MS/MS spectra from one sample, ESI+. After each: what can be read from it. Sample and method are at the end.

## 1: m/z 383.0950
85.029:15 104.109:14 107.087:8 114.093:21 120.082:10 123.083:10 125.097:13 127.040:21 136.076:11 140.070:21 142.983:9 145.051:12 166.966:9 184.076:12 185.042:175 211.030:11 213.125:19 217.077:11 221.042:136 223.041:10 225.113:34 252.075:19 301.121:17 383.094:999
Ion C15H20NaO10+, likely [M+Na]+ of C15H20O10; structure open. This scan alone may not settle the call. Confidence 0.92. Retention time: 62 s.
Peaks: 85.029 = C4H5O2+; 125.097 = C8H13O+; 127.040 = C6H7O3+; 142.983 = CH3O8+; 185.042 = C6H10NaO5+ (loss of C9H10O5); 221.042 = C9H10NaO5+ (loss of C6H10O5); 225.113 = C12H17O4+ (loss of C3H3NaO6); 383.094 = C15H20NaO10+ precursor

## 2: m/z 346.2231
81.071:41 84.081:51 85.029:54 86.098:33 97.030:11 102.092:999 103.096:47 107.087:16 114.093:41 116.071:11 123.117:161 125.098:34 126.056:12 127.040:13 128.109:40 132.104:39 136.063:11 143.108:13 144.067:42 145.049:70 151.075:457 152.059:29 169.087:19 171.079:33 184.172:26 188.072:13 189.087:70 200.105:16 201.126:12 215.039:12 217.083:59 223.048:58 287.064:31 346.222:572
Ion C17H32NO6+, likely [M+H]+ of C17H31NO6; structure open. This scan alone may not settle the call. Confidence 0.88. Retention time: 62 s.
Structure candidates for C17H31NO6 [M+H]+, most likely first: CC1(C)CC(O)CC(C)(C)N1CCOC(=O)CCC(=O)OCCO (in silico): 0.13; COC(=O)CC(OCCN1C(C)(C)CC(O)CC1(C)C)C(=O)OC: 0.04; other: 0.83
Peaks: 84.081 = C5H10N+; 85.029 = C4H5O2+; 102.092 = C5H12NO+; 123.117 = C9H15+; 145.049 = C6H9O4+; 151.075 = C9H11O2+ (loss of C8H21NO4); 346.222 = C17H32NO6+ precursor

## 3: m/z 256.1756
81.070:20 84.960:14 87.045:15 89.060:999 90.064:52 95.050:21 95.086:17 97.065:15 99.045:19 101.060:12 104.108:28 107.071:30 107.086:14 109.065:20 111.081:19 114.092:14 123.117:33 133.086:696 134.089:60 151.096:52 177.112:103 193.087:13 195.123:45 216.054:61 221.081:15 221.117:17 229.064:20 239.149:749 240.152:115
Likely pentaethylene glycol, OCCOCCOCCOCCOCCO (C10H22O6, [M+NH4]+). Class: Organooxygen compounds. Confidence 0.90. Retention time: 64 s.
Structure candidates for C10H22O6 [M+NH4]+, most likely first: pentaethylene glycol, OCCOCCOCCOCCOCCO: 0.90; other: 0.10
Peaks: 89.060 = C4H9O2+ (loss of C6H17NO4); 133.086 = C6H13O3+ (loss of C4H13NO3); 151.096 = C6H15O4+ (loss of C4H11NO2); 177.112 = C8H17O4+ (loss of C2H9NO2); 195.123 = C8H19O5+ (loss of C2H7NO); 239.149 = C10H23O6+ (loss of NH3)

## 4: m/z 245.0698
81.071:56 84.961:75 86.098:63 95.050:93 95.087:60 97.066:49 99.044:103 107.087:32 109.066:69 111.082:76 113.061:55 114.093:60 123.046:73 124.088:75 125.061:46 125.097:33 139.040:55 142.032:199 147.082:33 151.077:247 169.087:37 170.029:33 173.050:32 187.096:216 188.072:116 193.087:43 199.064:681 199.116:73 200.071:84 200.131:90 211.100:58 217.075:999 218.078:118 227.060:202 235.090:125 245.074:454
Reads as metal adduct ion. This scan alone may not settle the call. Confidence 0.83. Retention time: 65 s.

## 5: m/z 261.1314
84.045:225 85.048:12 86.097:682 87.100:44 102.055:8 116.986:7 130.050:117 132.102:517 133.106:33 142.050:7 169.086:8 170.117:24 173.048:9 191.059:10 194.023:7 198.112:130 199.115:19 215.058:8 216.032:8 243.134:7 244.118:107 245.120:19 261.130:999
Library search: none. No confident formula. Small ions: 86.097 C5H12N+, 84.045 C4H6NO+. Often a marker: 86.097 (leucine or isoleucine immonium), 84.045 (glutamate or glutamine fragment); isomers are possible. Retention time: 66 s.

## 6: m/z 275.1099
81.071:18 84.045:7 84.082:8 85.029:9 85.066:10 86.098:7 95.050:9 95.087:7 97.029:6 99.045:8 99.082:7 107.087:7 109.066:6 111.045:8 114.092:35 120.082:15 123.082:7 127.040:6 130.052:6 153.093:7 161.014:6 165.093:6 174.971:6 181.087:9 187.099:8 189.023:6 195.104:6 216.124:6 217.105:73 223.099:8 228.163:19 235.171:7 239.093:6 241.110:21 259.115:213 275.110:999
Best ion formula, uncertain: C10H20NaO7+. This scan alone may not settle the call. Retention time: 67 s.

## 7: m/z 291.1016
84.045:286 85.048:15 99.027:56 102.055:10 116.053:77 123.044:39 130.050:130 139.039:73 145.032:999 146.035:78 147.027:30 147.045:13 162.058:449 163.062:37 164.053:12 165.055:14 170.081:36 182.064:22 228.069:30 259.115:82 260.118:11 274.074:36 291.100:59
[M+H]+ of C11H18N2O5S; best candidate, uncertain: CC=CSCC(NC(=O)CCC(N)C(=O)O)C(=O)O. Confidence 0.64. Retention time: 68 s.
Structure candidates for C11H18N2O5S [M+H]+, most likely first: CC=CSCC(NC(=O)CCC(N)C(=O)O)C(=O)O: 0.64; other: 0.36
Peaks: 84.045 = C4H6NO+; 99.027 = C5H7S+ (loss of C6H12N2O5); 116.053 = C5H10NS+ (loss of C6H9NO5); 130.050 = C5H8NO3+ (loss of C6H11NO2S); 139.039 = C7H7O3+ (loss of C4H12N2O2S); 145.032 = C6H9O2S+ (loss of C5H10N2O3); 162.058 = C6H12NO2S+ (loss of C5H7NO3); 291.100 = C11H19N2O5S+ precursor

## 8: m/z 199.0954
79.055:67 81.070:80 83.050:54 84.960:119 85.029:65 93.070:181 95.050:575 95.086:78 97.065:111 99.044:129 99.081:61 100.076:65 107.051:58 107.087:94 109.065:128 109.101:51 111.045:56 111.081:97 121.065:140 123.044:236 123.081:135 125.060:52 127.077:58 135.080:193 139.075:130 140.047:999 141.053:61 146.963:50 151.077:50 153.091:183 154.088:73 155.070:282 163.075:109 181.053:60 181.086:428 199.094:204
Ion C10H15O4+, likely [M+H]+ of C10H14O4; structure open. This scan alone may not settle the call. Confidence 0.79. Retention time: 68 s.
Peaks: 79.055 = C6H7+ (loss of C4H8O4); 81.070 = C6H9+ (loss of C4H6O4); 83.050 = C5H7O+ (loss of C5H8O3); 85.029 = C4H5O2+ (loss of C6H10O2); 93.070 = C7H9+ (loss of C3H6O4); 95.050 = C6H7O+ (loss of C4H8O3); 95.086 = C7H11+ (loss of C3H4O4); 97.065 = C6H9O+ (loss of C4H6O3); 99.044 = C5H7O2+ (loss of C5H8O2); 99.081 = C6H11O+ (loss of C4H4O3); 109.065 = C7H9O+ (loss of C3H6O3); 109.101 = C8H13+ (loss of C2H2O4); 111.045 = C6H7O2+ (loss of C4H8O2); 111.081 = C7H11O+ (loss of C3H4O3); 121.065 = C8H9O+ (loss of C2H6O3); 123.044 = C7H7O2+ (loss of C3H8O2); 123.081 = C8H11O+ (loss of C2H4O3); 125.060 = C7H9O2+ (loss of C3H6O2); 135.080 = C9H11O+ (loss of CH2O2 + H2O); 139.075 = C8H11O2+ (loss of C2H4O2); 140.047 = C7H8O3+•; 153.091 = C9H13O2+ (loss of CH2O2); 155.070 = C8H11O3+ (loss of C2H4O); 163.075 = C10H11O2+ (loss of 2 H2O); 181.086 = C10H13O3+ (loss of H2O); 199.094 = C10H15O4+ precursor

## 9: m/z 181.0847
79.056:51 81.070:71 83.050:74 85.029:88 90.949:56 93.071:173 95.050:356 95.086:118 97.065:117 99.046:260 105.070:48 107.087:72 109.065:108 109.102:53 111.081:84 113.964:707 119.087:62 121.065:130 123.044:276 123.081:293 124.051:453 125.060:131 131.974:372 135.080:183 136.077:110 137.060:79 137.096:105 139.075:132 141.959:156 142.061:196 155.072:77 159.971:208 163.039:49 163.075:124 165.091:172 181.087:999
Best ion formula, uncertain: C10H13O3+. Retention time: 68 s.

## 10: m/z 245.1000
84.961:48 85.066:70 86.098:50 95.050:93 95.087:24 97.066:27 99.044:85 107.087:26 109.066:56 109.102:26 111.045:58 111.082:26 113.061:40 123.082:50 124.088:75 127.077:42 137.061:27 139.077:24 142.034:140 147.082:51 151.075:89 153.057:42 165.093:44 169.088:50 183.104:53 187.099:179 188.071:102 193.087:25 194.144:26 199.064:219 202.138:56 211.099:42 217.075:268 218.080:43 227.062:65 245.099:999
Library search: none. No confident formula. Small ions: 95.050 C6H7O+. Retention time: 69 s.

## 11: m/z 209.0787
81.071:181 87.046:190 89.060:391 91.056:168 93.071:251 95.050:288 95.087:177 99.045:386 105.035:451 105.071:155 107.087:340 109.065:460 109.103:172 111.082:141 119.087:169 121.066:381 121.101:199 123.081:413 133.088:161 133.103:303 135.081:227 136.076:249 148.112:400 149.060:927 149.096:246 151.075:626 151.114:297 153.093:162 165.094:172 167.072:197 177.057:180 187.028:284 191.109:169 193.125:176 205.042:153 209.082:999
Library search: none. No confident formula. Small ions: 123.081 C8H11O+, 109.065 C7H9O+, 99.045 C5H7O2+, 95.050 C6H7O+, 89.060 C4H9O2+. Often a marker: 89.060 (polyethylene glycol unit); isomers are possible. Retention time: 69 s.

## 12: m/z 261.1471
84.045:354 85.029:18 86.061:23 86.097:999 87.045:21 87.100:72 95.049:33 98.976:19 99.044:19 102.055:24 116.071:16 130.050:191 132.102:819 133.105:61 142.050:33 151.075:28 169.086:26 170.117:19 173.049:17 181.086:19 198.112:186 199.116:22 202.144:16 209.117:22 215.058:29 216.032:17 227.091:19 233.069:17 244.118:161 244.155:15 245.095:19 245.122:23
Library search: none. No confident formula. Small ions: 86.097 C5H12N+, 84.045 C4H6NO+. Often a marker: 86.097 (leucine or isoleucine immonium), 84.045 (glutamate or glutamine fragment); isomers are possible. Retention time: 69 s.

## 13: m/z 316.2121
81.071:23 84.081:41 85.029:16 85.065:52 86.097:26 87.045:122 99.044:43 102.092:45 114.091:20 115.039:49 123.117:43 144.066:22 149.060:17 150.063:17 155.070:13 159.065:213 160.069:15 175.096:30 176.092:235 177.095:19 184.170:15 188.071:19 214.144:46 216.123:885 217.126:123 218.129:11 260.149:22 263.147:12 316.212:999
[M+H]+ of C16H29NO5; best candidate, uncertain: COC(=O)CCC(=O)OCCN1C(C)(C)CC(O)CC1(C)C. Confidence 0.64. Retention time: 70 s.
Structure candidates for C16H29NO5 [M+H]+, most likely first: COC(=O)CCC(=O)OCCN1C(C)(C)CC(O)CC1(C)C: 0.64; C=C(CC(=O)OC)OOCCN1C(C)(C)CC(O)CC1(C)C: 0.06; COC(=O)CCC(=O)OCCN1C(C)(C)CCC(O)C1(C)C: 0.03; other: 0.27
Peaks: 84.081 = C5H10N+; 85.065 = C5H9O+; 87.045 = C4H7O2+; 99.044 = C5H7O2+; 102.092 = C5H12NO+; 115.039 = C5H7O3+; 123.117 = C9H15+ (loss of C7H15NO5); 159.065 = C7H11O4+ (loss of C9H19NO); 176.092 = C7H14NO4+ (loss of C9H16O); 214.144 = C11H20NO3+ (loss of C5H10O2); 216.123 = C10H18NO4+ (loss of C6H12O); 316.212 = C16H30NO5+ precursor

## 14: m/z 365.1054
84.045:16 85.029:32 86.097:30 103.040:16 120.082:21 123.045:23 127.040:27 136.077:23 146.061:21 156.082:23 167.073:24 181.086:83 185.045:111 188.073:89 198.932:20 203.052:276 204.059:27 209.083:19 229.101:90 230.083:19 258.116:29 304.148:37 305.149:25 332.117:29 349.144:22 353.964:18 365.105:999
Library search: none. No confident formula. Mass differences fit C6H10O5 to 203.052. Small ions: 123.045 C7H7O2+, 84.045 C4H6NO+. Retention time: 70 s.

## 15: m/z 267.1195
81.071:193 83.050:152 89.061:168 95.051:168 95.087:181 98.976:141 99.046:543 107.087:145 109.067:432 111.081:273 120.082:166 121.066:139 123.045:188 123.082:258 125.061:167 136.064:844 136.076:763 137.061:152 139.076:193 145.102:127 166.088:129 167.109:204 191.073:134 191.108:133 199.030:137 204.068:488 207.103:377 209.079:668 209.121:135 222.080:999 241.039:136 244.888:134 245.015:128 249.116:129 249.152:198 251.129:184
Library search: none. No confident formula. Small ions: 111.081 C7H11O+. Retention time: 71 s.

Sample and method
Listed for the study as a whole: Homo sapiens, environmental samples
Acquired on: Orbitrap (Q-Exactive)
Study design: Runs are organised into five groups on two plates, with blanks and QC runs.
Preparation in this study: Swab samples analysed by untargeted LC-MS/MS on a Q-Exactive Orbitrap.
Material: swab
